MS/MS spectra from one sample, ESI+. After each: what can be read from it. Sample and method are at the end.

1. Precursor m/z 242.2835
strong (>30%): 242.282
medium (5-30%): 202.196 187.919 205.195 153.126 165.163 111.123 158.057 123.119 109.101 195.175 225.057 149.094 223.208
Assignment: Best ion formula, uncertain: C16H36N+. Some main peaks are unassigned, so the spectrum may be mixed. Retention time: 305 s.

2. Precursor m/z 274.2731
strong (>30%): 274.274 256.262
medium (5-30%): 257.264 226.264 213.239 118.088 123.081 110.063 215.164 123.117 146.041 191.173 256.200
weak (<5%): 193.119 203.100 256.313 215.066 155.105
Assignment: Best ion formula, uncertain: C16H36NO2+. Retention time: 306 s.

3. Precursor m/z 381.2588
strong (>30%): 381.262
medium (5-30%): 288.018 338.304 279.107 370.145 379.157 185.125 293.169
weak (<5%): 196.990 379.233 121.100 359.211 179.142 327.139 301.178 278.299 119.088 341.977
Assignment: Best ion formula, uncertain: C20H38NaO5+. This ion alone may not settle the call. Retention time: 308 s.

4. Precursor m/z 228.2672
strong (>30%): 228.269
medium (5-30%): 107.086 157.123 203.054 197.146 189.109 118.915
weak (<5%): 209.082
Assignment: Best ion formula, uncertain: C15H34N+. This scan alone may not settle the call. Retention time: 308 s.

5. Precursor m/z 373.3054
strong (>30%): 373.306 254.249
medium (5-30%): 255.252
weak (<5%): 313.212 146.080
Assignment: [M+H]+ of C20H40N2O4; a weak lead is CCCCCCCCCCCCCC(=O)NCCN(CCO)CC(=O)O or something close to it. This scan alone may not settle the call. (p = 0.56). Retention time: 309 s.
Peak assignments: 254.249 C16H32NO+; 373.306 C20H41N2O4+ (precursor)
Ranked candidates for C20H40N2O4 [M+H]+: 0.56 CCCCCCCCCCCCCC(=O)NCCN(CCO)CC(=O)O; 0.44 other

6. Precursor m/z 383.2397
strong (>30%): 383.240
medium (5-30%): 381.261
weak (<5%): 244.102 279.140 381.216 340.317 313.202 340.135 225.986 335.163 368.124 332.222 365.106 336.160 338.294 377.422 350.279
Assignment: Best ion formula, uncertain: C19H36NaO6+. This ion alone may not settle the call. Retention time: 309 s.

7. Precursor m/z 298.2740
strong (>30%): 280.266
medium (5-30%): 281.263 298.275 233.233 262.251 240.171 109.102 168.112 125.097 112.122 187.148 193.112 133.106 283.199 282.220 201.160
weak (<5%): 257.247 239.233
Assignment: The ion is C18H36NO2+. Retention time: 310 s.

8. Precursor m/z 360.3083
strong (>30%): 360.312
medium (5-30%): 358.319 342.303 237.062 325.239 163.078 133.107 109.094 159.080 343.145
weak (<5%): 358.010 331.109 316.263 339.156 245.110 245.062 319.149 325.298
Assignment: Best ion formula, uncertain: C20H42NO4+. This scan alone may not settle the call. Retention time: 311 s.

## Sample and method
Organism or sample type: Homo sapiens
MS platform: maXis
Preparation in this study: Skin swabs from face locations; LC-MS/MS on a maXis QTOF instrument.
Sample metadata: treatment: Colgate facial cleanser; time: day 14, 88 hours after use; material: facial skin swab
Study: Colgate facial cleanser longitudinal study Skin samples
